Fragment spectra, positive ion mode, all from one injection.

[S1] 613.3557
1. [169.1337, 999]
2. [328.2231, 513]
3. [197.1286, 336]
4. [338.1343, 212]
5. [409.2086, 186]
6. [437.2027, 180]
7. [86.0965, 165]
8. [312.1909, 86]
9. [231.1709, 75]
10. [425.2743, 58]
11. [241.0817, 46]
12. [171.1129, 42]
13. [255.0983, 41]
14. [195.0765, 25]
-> Formula candidates: C28H49N6O9+, score 0.15. Fragments with one fitting formula: 169.1337 C9H17N2O+, 86.0965 C5H12N+. Commonly read as 86.0965 (leucine or isoleucine immonium), though other structures fit. Retention time: 152 s.

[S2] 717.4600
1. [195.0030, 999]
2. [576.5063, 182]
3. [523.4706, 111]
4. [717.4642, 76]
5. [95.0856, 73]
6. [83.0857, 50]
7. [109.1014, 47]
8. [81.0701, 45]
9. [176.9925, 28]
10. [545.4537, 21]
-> Formula candidates: C36H72NaO8P2+, score 0.27. Fragments with one fitting formula: 95.0856 C7H11+. Retention time: 322 s.

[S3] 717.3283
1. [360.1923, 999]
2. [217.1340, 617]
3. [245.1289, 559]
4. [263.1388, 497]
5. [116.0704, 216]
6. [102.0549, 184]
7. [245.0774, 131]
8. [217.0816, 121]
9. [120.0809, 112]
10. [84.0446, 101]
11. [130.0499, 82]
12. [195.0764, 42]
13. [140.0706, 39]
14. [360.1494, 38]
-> Formula candidates: C29H53N2O18+, score 0.11. Fragments with one fitting formula: 130.0499 C5H8NO3+, 120.0809 C8H10N+, 116.0704 C5H10NO2+, 102.0549 C4H8NO2+, 84.0446 C4H6NO+. Retention time: 123 s.

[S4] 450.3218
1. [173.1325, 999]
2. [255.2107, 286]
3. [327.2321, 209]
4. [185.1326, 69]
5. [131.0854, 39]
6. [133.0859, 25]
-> Likely CC(C)c1ccc2c(c1)CCC1C(C)(C(=O)OCCOCCOCCO)CCCC21C (C26H40O5, [M+NH4]+). Retention time: 324 s.
Ranked candidates for C26H40O5 [M+NH4]+: CC(C)c1ccc2c(c1)CCC1C(C)(C(=O)OCCOCCOCCO)CCCC21C: 0.75; something else: 0.25

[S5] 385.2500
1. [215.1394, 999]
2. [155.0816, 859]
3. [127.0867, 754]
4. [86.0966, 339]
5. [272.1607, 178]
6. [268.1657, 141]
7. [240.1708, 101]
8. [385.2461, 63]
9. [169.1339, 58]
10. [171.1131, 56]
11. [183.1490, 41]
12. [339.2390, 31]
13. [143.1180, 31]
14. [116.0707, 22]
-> Formula candidates: C23H33N2O3+, score 0.22. Fragments with one fitting formula: 171.1131 C8H15N2O2+, 169.1339 C9H17N2O+, 155.0816 C7H11N2O2+, 127.0867 C6H11N2O+, 86.0966 C5H12N+. Commonly read as 86.0966 (leucine or isoleucine immonium), though other structures fit. Retention time: 116 s.

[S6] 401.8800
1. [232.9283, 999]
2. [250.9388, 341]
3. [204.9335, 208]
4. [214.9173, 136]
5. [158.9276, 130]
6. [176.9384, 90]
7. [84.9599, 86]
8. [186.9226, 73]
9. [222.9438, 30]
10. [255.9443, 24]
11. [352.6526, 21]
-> Reads as inorganic or metal-containing ion. Retention time: 468 s.

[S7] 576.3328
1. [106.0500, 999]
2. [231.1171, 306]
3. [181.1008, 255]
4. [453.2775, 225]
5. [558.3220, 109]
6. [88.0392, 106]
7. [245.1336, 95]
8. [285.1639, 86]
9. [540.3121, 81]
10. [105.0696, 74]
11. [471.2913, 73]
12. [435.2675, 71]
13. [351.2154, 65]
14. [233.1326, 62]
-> Formula candidates: C35H46NO6+, score 0.81. Precursor loses H2O to 558.3220. Fragments with one fitting formula: 106.0500 C3H8NO3+, 105.0696 C8H9+, 88.0392 C3H6NO2+. Retention time: 308 s.

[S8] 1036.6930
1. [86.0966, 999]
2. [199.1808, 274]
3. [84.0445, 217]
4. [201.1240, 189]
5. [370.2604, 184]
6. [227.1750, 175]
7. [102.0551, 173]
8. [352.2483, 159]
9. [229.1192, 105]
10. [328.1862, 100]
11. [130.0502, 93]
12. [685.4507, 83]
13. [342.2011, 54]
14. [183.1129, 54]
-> C53H94N7O13+; most likely C53H93N7O13 as [M+H]+. No structure assigned. Class: Peptidomimetics. Retention time: 464 s.
Ranked candidates for C53H93N7O13 [M+H]+: Surfactin C, CC(C)CCCCCCCCCC1CC(O)=NC(CCC(=O)O)C(O)=NC(CC(C)C)C(O)=NC(CC(C)C)C(O)=NC(C(C)C)C(O)=NC(CC(=O)O)C(O)=NC(CC(C)C)C(O)=NC(CC(C)C)C(=O)O1: 0.30; CCCCCCCCCCCCC1CC(=O)NC(CCC(=O)O)C(=O)NC(CC(C)C)C(=O)NC(CC(C)C)C(=O)NC(C(C)C)C(=O)NC(CC(=O)O)C(=O)NC(CC(C)C)C(=O)NC(CC(C)C)C(=O)O1: 0.15; CC(C)CCCCCCCCCCC1OC(=O)C(CC(C)C)NC(=O)C(CC(C)C)NC(=O)C(CC(=O)O)NC(=O)C(C(C)C)NC(=O)C(CC(C)C)NC(=O)C(CC(C)C)NC(=O)C(CCC(=O)O)NC1=O: 0.07; CCC(C)CCCCCCCCC1CC(O)=NC(CCC(=O)O)C(O)=NC(CC(C)C)C(O)=NC(CC(C)C)C(O)=NC(C(C)C)C(O)=NC(CC(=O)O)C(O)=NC(CC(C)C)C(O)=NC(CC(C)C)C(=O)O1: 0.06; CCC(C)CCCCCCCCC1CC(=O)NC(CCC(=O)O)C(=O)NC(CC(C)C)C(=O)NC(CC(C)C)C(=O)NC(C(C)C)C(=O)NC(CC(=O)O)C(=O)NC(CC(C)C)C(=O)NC(C(C)CC)C(=O)O1: 0.05; something else: 0.37

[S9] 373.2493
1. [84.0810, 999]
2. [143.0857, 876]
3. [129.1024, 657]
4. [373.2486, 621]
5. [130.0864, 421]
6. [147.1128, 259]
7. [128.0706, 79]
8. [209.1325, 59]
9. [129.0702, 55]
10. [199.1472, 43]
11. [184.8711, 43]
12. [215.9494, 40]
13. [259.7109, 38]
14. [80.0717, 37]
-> C22H33N2O3+; most likely C22H32N2O3 as [M+H]+. No structure assigned. Class: Carboxylic acids and derivatives. Retention time: 230 s.

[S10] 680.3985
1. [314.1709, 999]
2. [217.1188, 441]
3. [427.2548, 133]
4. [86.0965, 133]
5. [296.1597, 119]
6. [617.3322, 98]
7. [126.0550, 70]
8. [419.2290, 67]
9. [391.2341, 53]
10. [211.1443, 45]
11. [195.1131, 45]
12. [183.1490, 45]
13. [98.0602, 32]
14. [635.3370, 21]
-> Fragments with one fitting formula: 126.0550 C6H8NO2+, 86.0965 C5H12N+. Retention time: 135 s.

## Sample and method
Organisms in the study include: Pseudomonas, Bacillus
MS platform: Q Exactive
Preparation in this study: Agar sections from petri dish cultures on LB; UHPLC C18 Kinetex column, water/acetonitrile with 0.1% formic acid gradient; Q Exactive positive mode data-dependent MS/MS.
Run details: medium: LB agar; genotype: wild type; time: 72 h
Project: Pseud Bac timecourse 2
